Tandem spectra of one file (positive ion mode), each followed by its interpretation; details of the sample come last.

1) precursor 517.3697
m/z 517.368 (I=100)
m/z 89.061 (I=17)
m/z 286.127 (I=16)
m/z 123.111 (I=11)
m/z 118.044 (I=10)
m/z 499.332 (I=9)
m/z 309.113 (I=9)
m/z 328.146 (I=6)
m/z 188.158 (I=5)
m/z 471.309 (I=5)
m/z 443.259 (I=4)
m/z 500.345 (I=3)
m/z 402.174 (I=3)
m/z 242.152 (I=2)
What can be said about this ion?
The ion is C26H54NaO8+. This ion alone may not settle the call. Eluted at 2.6 min.

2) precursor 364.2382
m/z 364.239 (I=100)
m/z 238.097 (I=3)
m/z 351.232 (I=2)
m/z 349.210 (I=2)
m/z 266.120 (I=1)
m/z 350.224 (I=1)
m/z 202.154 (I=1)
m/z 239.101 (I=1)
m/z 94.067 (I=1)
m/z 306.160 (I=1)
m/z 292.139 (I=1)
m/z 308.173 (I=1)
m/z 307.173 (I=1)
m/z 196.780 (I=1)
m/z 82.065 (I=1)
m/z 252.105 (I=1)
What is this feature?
Tentative composition C23H30N3O+. A better scan would help confirm this. Eluted at 2.6 min.

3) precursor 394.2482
m/z 362.223 (I=100) [C23H28N3O+ (loss of CH4O)]
m/z 363.226 (I=26)
m/z 394.248 (I=21) [precursor]
What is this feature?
Tentative composition C24H32N3O2+. Estimated probability 0.64. Eluted at 2.7 min.

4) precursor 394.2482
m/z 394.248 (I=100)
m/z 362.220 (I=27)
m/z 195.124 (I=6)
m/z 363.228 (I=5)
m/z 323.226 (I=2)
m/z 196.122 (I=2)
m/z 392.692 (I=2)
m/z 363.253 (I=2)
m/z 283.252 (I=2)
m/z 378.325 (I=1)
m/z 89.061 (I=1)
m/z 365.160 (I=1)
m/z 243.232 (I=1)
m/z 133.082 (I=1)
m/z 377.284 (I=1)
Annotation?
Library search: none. Tentative formulas, best first: C24H32N3O2+ 0.28. Neutral losses: CH4O to 362.220. Eluted at 2.7 min.

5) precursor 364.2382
m/z 238.097 (I=100) [C14H12N3O+ (loss of C9H18)]
m/z 239.101 (I=17)
m/z 364.234 (I=14) [precursor]
m/z 252.110 (I=11) [C15H14N3O+ (loss of C8H16)]
m/z 266.124 (I=11)
m/z 265.120 (I=9)
m/z 349.214 (I=8)
m/z 278.128 (I=8) [C17H16N3O+ (loss of C6H14)]
m/z 253.118 (I=7)
m/z 187.092 (I=6)
m/z 292.140 (I=6)
m/z 222.103 (I=5) [C14H12N3+ (loss of C9H18O)]
m/z 350.221 (I=5) [C22H28N3O+ (loss of CH2)]
m/z 264.118 (I=4)
m/z 279.135 (I=4)
m/z 201.100 (I=4) [C12H13N2O+ (loss of C11H17N)]
m/z 240.104 (I=4)
m/z 306.157 (I=4)
m/z 94.062 (I=4)
m/z 221.093 (I=4)
m/z 293.145 (I=4)
m/z 251.099 (I=4)
m/z 118.065 (I=3)
m/z 119.071 (I=3)
m/z 293.163 (I=3)
m/z 280.152 (I=3)
m/z 334.188 (I=3)
m/z 116.105 (I=3)
Annotation?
Ion C23H30N3O+, likely [M+H]+ of C23H29N3O; structure open. Estimated probability 0.88. Eluted at 2.7 min.

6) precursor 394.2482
m/z 394.248 (I=100) [precursor]
m/z 362.223 (I=27) [C23H28N3O+ (loss of CH4O)]
m/z 363.218 (I=10)
m/z 364.230 (I=4)
m/z 377.330 (I=3)
m/z 318.171 (I=2)
m/z 135.116 (I=1) [C10H15+]
m/z 93.064 (I=1) [C2H9N2O2+]
m/z 386.255 (I=1)
m/z 377.217 (I=1)
What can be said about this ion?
Tentative composition C24H32N3O2+. Estimated probability 0.64. Eluted at 2.7 min.

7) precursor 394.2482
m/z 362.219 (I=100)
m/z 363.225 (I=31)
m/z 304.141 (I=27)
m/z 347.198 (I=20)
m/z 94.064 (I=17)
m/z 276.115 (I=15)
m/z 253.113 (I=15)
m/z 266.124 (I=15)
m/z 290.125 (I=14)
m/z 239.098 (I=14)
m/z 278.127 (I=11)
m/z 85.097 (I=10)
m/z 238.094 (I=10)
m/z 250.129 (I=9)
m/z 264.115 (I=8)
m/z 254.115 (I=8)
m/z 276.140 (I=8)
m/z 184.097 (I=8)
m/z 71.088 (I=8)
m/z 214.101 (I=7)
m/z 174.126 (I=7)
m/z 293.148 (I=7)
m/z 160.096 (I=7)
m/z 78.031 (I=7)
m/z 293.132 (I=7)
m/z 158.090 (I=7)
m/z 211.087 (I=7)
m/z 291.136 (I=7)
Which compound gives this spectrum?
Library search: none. No formula scored well. Eluted at 2.7 min.

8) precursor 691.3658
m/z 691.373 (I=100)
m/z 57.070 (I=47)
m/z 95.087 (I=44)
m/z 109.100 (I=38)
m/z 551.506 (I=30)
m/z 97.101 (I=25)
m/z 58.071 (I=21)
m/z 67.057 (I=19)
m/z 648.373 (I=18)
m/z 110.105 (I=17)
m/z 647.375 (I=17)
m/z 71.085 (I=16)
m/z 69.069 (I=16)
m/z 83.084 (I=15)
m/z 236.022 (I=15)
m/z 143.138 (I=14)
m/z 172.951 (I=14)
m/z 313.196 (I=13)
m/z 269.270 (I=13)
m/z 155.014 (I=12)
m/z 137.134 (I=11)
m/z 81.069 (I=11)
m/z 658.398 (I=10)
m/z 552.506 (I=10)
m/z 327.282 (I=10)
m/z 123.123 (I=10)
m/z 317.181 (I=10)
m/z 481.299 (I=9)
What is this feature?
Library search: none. No formula scored well. Neutral losses: CO2 to 647.375. Low-mass fragments fit 97.101 C7H13+, 83.084 C6H11+, 71.085 C5H11+, 69.069 C5H9+, 57.070 C4H9+. Eluted at 2.8 min.

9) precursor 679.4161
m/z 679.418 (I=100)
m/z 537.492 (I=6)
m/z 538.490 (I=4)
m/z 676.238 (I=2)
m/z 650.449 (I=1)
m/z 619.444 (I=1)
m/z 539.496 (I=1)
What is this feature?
The ion is C39H60NaO8+. This ion alone may not settle the call. Eluted at 2.8 min.

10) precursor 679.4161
m/z 679.416 (I=100) [precursor]
m/z 207.208 (I=17)
m/z 112.050 (I=15)
m/z 83.086 (I=11) [C6H11+]
m/z 57.068 (I=10) [C4H9+ (piece *C(C)(C)C)]
m/z 219.173 (I=10) [C15H23O+ (piece *Cc1cc(C(C)(C)C)c(O)c(C(C)(C)C)c1)]
m/z 593.333 (I=9)
m/z 420.215 (I=9)
m/z 71.083 (I=9)
m/z 310.174 (I=7)
m/z 539.541 (I=5)
m/z 502.809 (I=4)
m/z 676.321 (I=3)
m/z 109.095 (I=3)
m/z 538.974 (I=3)
m/z 531.397 (I=2)
m/z 593.758 (I=2)
m/z 309.129 (I=2)
What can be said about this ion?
[M+Na]+ of C39H60O8, probably CC(C)(C)c1cc(CCC(=O)OCC(CO)(CO)COC(=O)CCc2cc(C(C)(C)C)c(O)c(C(C)(C)C)c2)cc(C(C)(C)C)c1O. This ion alone may not settle the call. Estimated probability 0.72. Eluted at 2.8 min.

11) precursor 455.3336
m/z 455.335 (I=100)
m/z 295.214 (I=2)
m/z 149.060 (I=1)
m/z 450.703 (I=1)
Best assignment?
Tentative composition C24H48NaO6+. A better scan would help confirm this. Eluted at 2.8 min.

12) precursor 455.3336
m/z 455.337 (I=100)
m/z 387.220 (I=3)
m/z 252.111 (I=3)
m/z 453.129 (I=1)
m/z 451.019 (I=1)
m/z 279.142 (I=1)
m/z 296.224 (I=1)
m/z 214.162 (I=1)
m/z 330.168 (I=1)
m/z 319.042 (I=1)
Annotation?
Tentative composition C24H48NaO6+. A better scan would help confirm this. Eluted at 2.8 min.

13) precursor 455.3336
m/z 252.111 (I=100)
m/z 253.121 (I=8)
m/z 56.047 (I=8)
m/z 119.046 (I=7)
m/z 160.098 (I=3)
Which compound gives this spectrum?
Tentative composition C24H48NaO6+. A better scan would help confirm this. Some main peaks are unassigned, so the spectrum may be mixed. Eluted at 2.8 min.

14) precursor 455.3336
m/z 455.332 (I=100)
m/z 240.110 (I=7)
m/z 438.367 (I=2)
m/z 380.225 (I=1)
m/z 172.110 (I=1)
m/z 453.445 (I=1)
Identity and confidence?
Tentative composition C24H48NaO6+. A better scan would help confirm this. Eluted at 2.8 min.

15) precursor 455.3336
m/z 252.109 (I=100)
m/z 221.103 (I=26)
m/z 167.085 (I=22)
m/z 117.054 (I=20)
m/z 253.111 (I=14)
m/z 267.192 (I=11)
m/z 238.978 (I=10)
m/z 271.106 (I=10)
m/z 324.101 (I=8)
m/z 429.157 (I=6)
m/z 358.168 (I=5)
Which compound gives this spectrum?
Tentative composition C24H48NaO6+. A better scan would help confirm this. Some main peaks are unassigned, so the spectrum may be mixed. Eluted at 2.9 min.

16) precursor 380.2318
m/z 380.230 (I=100) [precursor]
m/z 320.211 (I=34) [C21H26N3+ (loss of C2H4O2)]
m/z 352.239 (I=22) [C22H30N3O+ (loss of CO)]
m/z 321.210 (I=18)
m/z 336.218 (I=15)
m/z 353.237 (I=7)
m/z 363.212 (I=6)
m/z 337.213 (I=5)
m/z 322.199 (I=4)
m/z 362.227 (I=3)
m/z 309.176 (I=3)
m/z 349.209 (I=3)
m/z 242.161 (I=3)
m/z 104.049 (I=3) [C7H6N+]
m/z 253.113 (I=3)
m/z 365.199 (I=2)
m/z 159.062 (I=2)
m/z 109.077 (I=2) [C6H9N2+]
m/z 251.108 (I=2) [C17H15O2+ (loss of C6H15N3)]
m/z 335.212 (I=2) [C22H27N2O+ (loss of CH3NO)]
m/z 306.198 (I=2) [C20H24N3+ (loss of C3H6O2)]
m/z 354.251 (I=2)
m/z 237.117 (I=2)
m/z 66.031 (I=2)
m/z 325.204 (I=2)
m/z 240.112 (I=2) [C14H14N3O+ (loss of C9H16O)]
m/z 320.280 (I=1)
m/z 305.213 (I=1)
What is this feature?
Ion C23H30N3O2+, likely [M+H]+ of C23H29N3O2; structure open. Estimated probability 0.88. Eluted at 2.9 min.

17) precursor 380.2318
m/z 380.231 (I=100) [precursor]
m/z 352.235 (I=56) [C22H30N3O+ (loss of CO)]
m/z 320.213 (I=40) [C21H26N3+ (loss of C2H4O2)]
m/z 321.213 (I=25)
m/z 175.082 (I=17)
m/z 362.221 (I=12) [C23H28N3O+ (loss of H2O)]
m/z 353.245 (I=11)
m/z 264.120 (I=10)
m/z 240.070 (I=10)
m/z 337.235 (I=10)
m/z 275.118 (I=10)
m/z 349.202 (I=9)
m/z 253.116 (I=7)
m/z 323.217 (I=6)
m/z 266.131 (I=6) [C16H16N3O+ (loss of C7H14O)]
m/z 278.164 (I=6) [C18H20N3+ (loss of C5H10O2)]
m/z 322.219 (I=5)
m/z 363.198 (I=5)
m/z 336.232 (I=4)
m/z 369.166 (I=4)
m/z 324.219 (I=3)
m/z 254.138 (I=2)
Best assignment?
Ion C23H30N3O2+, likely [M+H]+ of C23H29N3O2; structure open. A better scan would help confirm this. Estimated probability 0.86. Eluted at 2.9 min.

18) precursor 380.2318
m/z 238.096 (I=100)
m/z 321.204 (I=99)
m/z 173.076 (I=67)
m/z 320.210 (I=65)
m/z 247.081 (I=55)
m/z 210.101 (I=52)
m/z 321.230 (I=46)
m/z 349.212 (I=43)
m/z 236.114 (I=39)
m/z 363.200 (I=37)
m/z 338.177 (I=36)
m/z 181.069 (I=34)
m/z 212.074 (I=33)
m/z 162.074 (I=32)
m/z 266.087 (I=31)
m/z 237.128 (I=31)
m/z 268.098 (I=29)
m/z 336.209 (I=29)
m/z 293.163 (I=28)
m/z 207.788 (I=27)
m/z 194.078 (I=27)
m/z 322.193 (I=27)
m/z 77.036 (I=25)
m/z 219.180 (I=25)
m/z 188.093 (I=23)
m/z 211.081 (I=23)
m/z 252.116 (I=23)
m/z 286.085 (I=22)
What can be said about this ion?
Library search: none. No formula scored well. Neutral losses: C2H4O2 to 320.210. Eluted at 2.9 min.

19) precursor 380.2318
m/z 380.233 (I=100) [precursor]
m/z 320.210 (I=36) [C21H26N3+ (loss of C2H4O2)]
m/z 352.236 (I=28) [C22H30N3O+ (loss of CO)]
m/z 321.214 (I=18)
m/z 336.219 (I=13)
m/z 353.239 (I=9)
m/z 321.192 (I=8)
m/z 354.241 (I=6)
m/z 365.217 (I=5)
m/z 253.120 (I=5) [C17H17O2+ (loss of C6H13N3)]
m/z 240.109 (I=4)
m/z 363.217 (I=4)
m/z 322.206 (I=4)
m/z 348.234 (I=4)
m/z 348.209 (I=3) [C22H26N3O+ (loss of CH4O)]
m/z 175.085 (I=3) [C10H11N2O+]
m/z 305.189 (I=3) [C22H25O+ (loss of CH5N3O)]
m/z 303.180 (I=3)
m/z 253.083 (I=3)
m/z 176.144 (I=2) [C12H18N+]
m/z 109.072 (I=2)
m/z 253.162 (I=2)
m/z 310.180 (I=2) [C20H24NO2+ (loss of C3H6N2)]
m/z 239.152 (I=2) [C16H19N2+ (loss of C7H11NO2)]
m/z 351.214 (I=2)
m/z 364.200 (I=2) [C22H26N3O2+ (loss of CH4)]
m/z 97.048 (I=2)
m/z 241.114 (I=2)
What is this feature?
Tentative composition C23H30N3O2+. Estimated probability 0.61. Eluted at 3.0 min.

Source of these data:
Organism: Antarctic bacteria
Acquired on: Agilent QTOF
Sample: medium: CGA; treatment: untreated control
Study: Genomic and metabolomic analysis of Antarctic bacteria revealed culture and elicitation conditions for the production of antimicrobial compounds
Keywords: Metabolome, Antarctic, Bacteria
